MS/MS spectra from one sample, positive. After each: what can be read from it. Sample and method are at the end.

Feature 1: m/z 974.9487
	577.517	6 (C37H69O4+)
	603.533	8
	621.618	2
	647.633	6 (C43H83O3+)
	649.648	14 (C43H85O3+)
	673.648	7 (C45H85O3+)
	675.664	54 (C45H87O3+)
	701.678	81 (C47H89O3+)
	703.695	8 (C47H91O3+)
	957.919	14 (C63H121O5+ loss of NH3)
	974.945	100 (precursor)
What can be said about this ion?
Ion formula probably C63H124NO5+. Retention time: 719 s.

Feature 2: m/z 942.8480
	59.063	1
	88.078	1
	88.113	10 (C5H14N+)
	551.505	2 (C35H67O4+)
	942.836	100
Annotation?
Ion formula probably C60H112NO6+. Retention time: 613 s.

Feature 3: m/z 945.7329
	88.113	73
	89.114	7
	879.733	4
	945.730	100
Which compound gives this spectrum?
Ion formula C59H102KO6+; adduct and structure open. This ion alone may not settle the call. Retention time: 621 s.

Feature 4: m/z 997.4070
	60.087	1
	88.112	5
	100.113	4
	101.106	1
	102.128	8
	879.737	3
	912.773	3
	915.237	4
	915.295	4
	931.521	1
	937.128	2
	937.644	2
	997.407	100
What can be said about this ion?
By mass alone: 102.128 C6H16N+, 100.113 C6H14N+, 88.112 C5H14N+. Retention time: 626 s.

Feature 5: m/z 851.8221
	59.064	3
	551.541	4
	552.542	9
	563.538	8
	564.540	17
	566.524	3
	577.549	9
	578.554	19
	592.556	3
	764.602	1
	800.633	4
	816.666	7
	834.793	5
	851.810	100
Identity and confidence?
Ion formula probably C53H107N2O5+. This ion alone may not settle the call. Retention time: 654 s.

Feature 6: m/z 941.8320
	59.064	3
	592.536	1
	617.539	1
	618.554	1
	641.547	1
	642.555	2
	653.547	1
	654.551	2
	668.569	1
	856.742	15 (C54H98NO6+ loss of C5H11N)
	881.758	5 (C57H101O6+ loss of C2H8N2)
	883.764	3 (C56H101NO6+•)
	924.804	4 (C59H106NO6+ loss of NH3)
	941.826	100 (precursor)
What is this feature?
Ion formula probably C59H109N2O6+. This ion alone may not settle the call. Retention time: 631 s.

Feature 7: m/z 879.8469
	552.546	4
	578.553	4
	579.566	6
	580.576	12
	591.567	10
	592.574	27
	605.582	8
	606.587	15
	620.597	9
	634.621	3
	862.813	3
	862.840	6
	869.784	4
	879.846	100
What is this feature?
Ion formula C55H111N2O5+; adduct and structure open. This ion alone may not settle the call. Retention time: 669 s.

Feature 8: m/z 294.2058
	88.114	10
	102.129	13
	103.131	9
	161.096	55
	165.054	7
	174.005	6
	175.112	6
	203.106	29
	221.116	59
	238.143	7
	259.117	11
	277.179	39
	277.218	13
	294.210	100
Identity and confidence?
Neutral losses: NH3 to 277.179, C4H8 to 238.143. Ranked ion formulas (unconfirmed): C17H28NO3+ (51% of fragment height). Under C17H28NO3+: assigned ions: 277.179 C17H25O3+, 238.143 C13H20NO3+, 221.116 C13H17O3+, 175.112 C12H15O+, 165.054 C9H9O3+, 161.096 C11H13O+, 102.129 C6H16N+. Retention time: 737 s.

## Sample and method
Species: Homo sapiens
Genotype: ACADM knockdown (shACADM4)
Strain: GSC 8-11
Material: cultured cells
Title: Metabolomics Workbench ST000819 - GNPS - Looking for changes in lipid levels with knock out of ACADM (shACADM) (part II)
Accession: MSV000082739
